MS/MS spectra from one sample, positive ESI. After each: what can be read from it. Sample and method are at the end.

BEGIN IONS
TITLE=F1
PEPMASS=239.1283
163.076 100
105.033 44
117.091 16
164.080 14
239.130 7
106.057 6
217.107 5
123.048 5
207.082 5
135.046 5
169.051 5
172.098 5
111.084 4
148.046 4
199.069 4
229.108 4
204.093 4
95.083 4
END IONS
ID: Likely formula C13H18O4 ([M+H]+, ion C13H19O4+). This scan alone may not settle the call. RT = 283 s.
Peaks:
m/z 239.130 C13H19O4+ precursor
m/z 169.051 C8H9O4+ (C5H10 lost)
m/z 163.076 C10H11O2+ (C3H8O2 lost)
m/z 117.091 C6H13O2+
m/z 105.033 C7H5O+
Chance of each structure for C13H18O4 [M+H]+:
1-(2-hydroxypropoxy)propan-2-yl benzoate, CC(O)COCC(C)OC(=O)c1ccccc1, p=30%
1-(1-hydroxypropan-2-yloxy)propan-2-yl benzoate, CC(CO)OCC(C)OC(=O)c1ccccc1, p=3%
none of these, p=67%

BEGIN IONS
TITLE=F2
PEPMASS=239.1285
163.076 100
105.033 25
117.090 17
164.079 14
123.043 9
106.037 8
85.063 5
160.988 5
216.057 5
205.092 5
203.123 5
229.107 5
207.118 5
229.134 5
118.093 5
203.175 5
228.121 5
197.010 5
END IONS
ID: Likely formula C13H18O4 ([M+H]+, ion C13H19O4+). Likely class: Benzene and substituted derivatives. RT = 316 s.
Peaks:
m/z 163.076 C10H11O2+ (C3H8O2 lost)
m/z 123.043 C7H7O2+
m/z 117.090 C6H13O2+
m/z 105.033 C7H5O+
Chance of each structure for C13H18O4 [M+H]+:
1-(2-hydroxypropoxy)propan-2-yl benzoate, CC(O)COCC(C)OC(=O)c1ccccc1, p=37%
1-(1-hydroxypropan-2-yloxy)propan-2-yl benzoate, CC(CO)OCC(C)OC(=O)c1ccccc1, p=10%
none of these, p=53%

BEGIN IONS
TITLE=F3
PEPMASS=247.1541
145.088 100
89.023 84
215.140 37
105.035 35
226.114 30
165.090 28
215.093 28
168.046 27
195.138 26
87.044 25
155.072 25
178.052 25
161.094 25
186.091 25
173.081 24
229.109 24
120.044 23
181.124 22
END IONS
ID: Ion formula probably C12H23O5+. This scan alone may not settle the call. Much of the strong signal is not assigned to this ion. RT = 295 s

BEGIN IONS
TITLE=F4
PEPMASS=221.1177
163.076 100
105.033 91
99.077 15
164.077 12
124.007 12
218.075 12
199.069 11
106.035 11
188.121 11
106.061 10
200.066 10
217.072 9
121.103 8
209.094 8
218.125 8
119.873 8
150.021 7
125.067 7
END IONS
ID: Likely formula C13H16O3 ([M+H]+, ion C13H17O3+). Likely class: Benzene and substituted derivatives. RT = 319 s.
Peaks:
m/z 163.076 C10H11O2+ (C3H6O lost)
m/z 105.033 C7H5O+

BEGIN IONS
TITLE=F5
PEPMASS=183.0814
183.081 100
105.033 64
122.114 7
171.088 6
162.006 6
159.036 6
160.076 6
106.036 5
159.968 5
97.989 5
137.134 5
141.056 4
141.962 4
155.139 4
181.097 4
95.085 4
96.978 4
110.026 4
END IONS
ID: Likely Benzophenone, O=C(c1ccccc1)c1ccccc1 (C13H10O, [M+H]+). Likely class: Benzene and substituted derivatives. This scan alone may not settle the call. RT = 306 s.
Peaks:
m/z 183.081 C13H11O+ precursor
m/z 105.033 C7H5O+ benzoyl
Chance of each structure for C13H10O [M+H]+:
Benzophenone, O=C(c1ccccc1)c1ccccc1, p=85%
none of these, p=15%

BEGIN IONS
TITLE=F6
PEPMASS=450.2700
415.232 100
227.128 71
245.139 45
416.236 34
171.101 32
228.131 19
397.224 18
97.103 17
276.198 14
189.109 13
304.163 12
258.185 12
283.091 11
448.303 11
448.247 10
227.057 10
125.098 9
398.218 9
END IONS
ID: Ion formula probably C21H40NO9+. RT = 267 s.
Peaks:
m/z 415.232 C21H35O8+ (H2O + NH3 lost)
m/z 398.218 C20H32NO7+ (CH8O2 lost)
m/z 397.224 C21H33O7+ (2 H2O + NH3 lost)
m/z 245.139 C12H21O5+
m/z 227.128 C12H19O4+
m/z 227.057 C10H11O6+
m/z 171.101 C9H15O3+

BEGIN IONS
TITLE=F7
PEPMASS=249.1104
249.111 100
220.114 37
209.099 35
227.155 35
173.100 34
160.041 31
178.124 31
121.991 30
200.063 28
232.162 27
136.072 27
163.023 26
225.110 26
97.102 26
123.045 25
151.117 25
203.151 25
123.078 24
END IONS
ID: Ion formula probably C12H18NaO4+. This scan alone may not settle the call. Much of the strong signal is not assigned to this ion. RT = 315 s

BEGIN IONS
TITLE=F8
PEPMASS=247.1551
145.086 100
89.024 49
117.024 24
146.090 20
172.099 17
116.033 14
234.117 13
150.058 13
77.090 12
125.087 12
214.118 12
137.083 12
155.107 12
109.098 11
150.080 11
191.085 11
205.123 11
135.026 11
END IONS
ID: Ion formula probably C12H23O5+. This scan alone may not settle the call. Much of the strong signal is not assigned to this ion. RT = 294 s

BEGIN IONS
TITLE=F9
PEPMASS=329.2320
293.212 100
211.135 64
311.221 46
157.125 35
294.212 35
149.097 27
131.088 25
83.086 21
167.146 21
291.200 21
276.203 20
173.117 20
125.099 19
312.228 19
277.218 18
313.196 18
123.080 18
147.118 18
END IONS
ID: Ion formula probably C18H33O5+. Much of the strong signal is not assigned to this ion. RT = 270 s

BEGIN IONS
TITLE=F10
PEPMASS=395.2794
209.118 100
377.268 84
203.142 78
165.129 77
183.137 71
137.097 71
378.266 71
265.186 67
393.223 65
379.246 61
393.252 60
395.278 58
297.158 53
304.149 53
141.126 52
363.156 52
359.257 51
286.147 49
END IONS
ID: Ion formula probably C23H39O5+. RT = 286 s

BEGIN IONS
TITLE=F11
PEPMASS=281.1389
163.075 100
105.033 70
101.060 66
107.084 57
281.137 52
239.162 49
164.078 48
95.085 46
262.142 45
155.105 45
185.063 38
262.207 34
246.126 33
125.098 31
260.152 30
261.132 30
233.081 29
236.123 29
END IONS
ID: Ion formula probably C15H21O5+. Much of the strong signal is not assigned to this ion. RT = 315 s

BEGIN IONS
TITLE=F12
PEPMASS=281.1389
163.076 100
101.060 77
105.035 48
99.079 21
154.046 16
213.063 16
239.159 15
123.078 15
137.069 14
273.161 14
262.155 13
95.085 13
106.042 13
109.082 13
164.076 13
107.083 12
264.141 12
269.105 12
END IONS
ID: Likely formula C15H20O5 ([M+H]+, ion C15H21O5+). Much of the strong signal is not assigned to this ion. RT = 313 s

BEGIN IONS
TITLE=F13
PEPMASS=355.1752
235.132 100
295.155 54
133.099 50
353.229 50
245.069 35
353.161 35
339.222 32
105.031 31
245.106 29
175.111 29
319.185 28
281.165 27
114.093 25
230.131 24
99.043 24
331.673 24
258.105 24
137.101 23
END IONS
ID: Losses from the precursor: C2H4O2 to 295.155, C6H12O6 to 175.111. By mass alone: 114.093 C6H12NO+. Formula: undetermined. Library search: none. RT = 263 s

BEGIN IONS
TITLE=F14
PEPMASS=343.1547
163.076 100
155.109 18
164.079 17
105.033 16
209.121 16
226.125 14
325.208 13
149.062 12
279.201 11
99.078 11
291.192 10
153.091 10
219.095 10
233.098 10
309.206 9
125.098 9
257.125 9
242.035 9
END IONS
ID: Likely formula C20H22O5 ([M+H]+, ion C20H23O5+). RT = 260 s

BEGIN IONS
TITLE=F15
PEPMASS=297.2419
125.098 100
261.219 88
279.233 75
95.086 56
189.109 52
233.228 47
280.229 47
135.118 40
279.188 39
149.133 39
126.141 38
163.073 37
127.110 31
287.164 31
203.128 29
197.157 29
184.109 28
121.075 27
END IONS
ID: Ion formula probably C18H33O3+. Much of the strong signal is not assigned to this ion. RT = 305 s

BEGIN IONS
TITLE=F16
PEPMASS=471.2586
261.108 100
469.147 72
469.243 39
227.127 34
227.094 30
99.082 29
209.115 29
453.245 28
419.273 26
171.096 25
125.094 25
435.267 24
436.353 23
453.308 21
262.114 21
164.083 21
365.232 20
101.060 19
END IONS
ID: Losses from the precursor: H2O to 453.245. By mass alone: 99.082 C6H11O+. Formula: undetermined. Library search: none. RT = 288 s

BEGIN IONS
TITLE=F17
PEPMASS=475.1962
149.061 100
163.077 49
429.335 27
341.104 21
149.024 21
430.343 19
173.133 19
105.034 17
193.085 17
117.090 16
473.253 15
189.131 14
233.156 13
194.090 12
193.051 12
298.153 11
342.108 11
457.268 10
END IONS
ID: By mass alone: 173.133 C13H17+. Formula: undetermined. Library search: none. RT = 313 s

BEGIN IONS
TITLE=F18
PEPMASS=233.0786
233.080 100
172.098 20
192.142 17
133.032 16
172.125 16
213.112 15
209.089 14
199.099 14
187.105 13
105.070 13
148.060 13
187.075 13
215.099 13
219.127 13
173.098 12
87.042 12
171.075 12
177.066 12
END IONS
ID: Ion formula probably C11H14NaO4+. This ion alone may not settle the call. Much of the strong signal is not assigned to this ion. RT = 305 s

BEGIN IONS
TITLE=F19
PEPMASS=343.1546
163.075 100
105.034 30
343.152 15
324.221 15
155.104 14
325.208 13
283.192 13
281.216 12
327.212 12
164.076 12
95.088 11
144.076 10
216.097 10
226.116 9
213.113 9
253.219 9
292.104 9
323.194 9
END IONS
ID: [M+H]+ of C20H22O5; a weak lead is Di(propylene glycol) dibenzoate, CC(COCC(C)OC(=O)c1ccccc1)OC(=O)c1ccccc1 or something close to it. RT = 271 s.
Peaks:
m/z 343.152 C20H23O5+ precursor
m/z 213.113 C11H17O4+
m/z 163.075 C10H11O2+
m/z 105.034 C7H5O+
Chance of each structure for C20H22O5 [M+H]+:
Di(propylene glycol) dibenzoate, CC(COCC(C)OC(=O)c1ccccc1)OC(=O)c1ccccc1, p=43%
3-(3-benzoyloxypropoxy)propyl benzoate, O=C(OCCCOCCCOC(=O)c1ccccc1)c1ccccc1, p=7%
2-(2-benzoyloxypropoxy)propyl benzoate, CC(COC(=O)c1ccccc1)OCC(C)OC(=O)c1ccccc1, p=6%
none of these, p=44%

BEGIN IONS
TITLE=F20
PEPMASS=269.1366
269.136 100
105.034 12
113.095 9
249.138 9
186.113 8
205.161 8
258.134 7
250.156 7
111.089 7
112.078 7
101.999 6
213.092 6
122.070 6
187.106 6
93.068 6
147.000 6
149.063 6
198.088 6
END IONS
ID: Ion formula probably C12H22NaO5+. This ion alone may not settle the call. RT = 293 s

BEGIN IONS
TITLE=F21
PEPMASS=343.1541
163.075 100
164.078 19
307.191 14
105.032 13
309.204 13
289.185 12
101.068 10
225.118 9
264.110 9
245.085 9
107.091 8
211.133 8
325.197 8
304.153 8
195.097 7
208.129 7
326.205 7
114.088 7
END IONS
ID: Likely Di(propylene glycol) dibenzoate, CC(COCC(C)OC(=O)c1ccccc1)OC(=O)c1ccccc1 or a close isomer (C20H22O5, [M+H]+). RT = 273 s.
Peaks:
m/z 211.133 C12H19O3+
m/z 163.075 C10H11O2+
m/z 105.032 C7H5O+
Chance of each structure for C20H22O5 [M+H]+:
Di(propylene glycol) dibenzoate, CC(COCC(C)OC(=O)c1ccccc1)OC(=O)c1ccccc1, p=43%
none of these, p=57%

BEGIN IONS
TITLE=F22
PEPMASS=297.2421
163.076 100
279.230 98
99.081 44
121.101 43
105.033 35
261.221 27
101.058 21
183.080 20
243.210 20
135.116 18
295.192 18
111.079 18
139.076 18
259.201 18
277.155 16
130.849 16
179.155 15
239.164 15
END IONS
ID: Ion formula probably C18H33O3+. RT = 307 s

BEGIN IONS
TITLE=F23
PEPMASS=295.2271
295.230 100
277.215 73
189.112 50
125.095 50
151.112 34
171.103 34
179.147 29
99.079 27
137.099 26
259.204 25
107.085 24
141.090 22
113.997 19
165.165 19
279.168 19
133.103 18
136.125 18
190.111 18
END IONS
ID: The ion is C18H31O3+. RT = 257 s

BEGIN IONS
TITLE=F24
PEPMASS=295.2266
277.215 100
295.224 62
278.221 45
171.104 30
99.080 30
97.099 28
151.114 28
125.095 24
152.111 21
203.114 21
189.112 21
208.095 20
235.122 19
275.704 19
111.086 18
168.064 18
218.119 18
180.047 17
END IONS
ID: Losses from the precursor: H2O to 277.215. Formula: undetermined. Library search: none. RT = 258 s

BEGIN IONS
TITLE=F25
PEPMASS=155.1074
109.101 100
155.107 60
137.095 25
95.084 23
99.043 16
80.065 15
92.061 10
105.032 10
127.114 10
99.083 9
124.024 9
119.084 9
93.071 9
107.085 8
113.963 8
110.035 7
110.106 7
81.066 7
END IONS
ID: Likely formula C9H14O2 ([M+H]+, ion C9H15O2+). This scan alone may not settle the call. RT = 268 s.
Peaks:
m/z 155.107 C9H15O2+ precursor
m/z 109.101 C8H13+ (CH2O2 lost)
m/z 107.085 C8H11+ (CH4O2 lost)
m/z 99.043 C5H7O2+ (C4H8 lost)
m/z 93.071 C7H9+ (C2H6O2 lost)
Chance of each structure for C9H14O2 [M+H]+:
4-methyl-2-propan-2-yl-2,3-dihydropyran-6-one, CC1=CC(=O)OC(C(C)C)C1, p=30%
2-nonen-4-olide, CCCCCC1C=CC(=O)O1, p=13%
2-butan-2-yl-2,3-dihydropyran-6-one, CCC(C)C1CC=CC(=O)O1, p=3%
2-butyl-3-methyl-2H-furan-5-one, CCCCC1OC(=O)C=C1C, p=3%
2-(3-methylcyclohexen-1-yl)acetic acid, CC1C=C(CC(=O)O)CCC1, p=3%
none of these, p=48%

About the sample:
Source: Homo sapiens
Instrument: maXis (Bruker Daltonics maXis series)
Preparation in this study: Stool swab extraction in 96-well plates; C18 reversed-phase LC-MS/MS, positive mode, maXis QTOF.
Material: human stool
Study: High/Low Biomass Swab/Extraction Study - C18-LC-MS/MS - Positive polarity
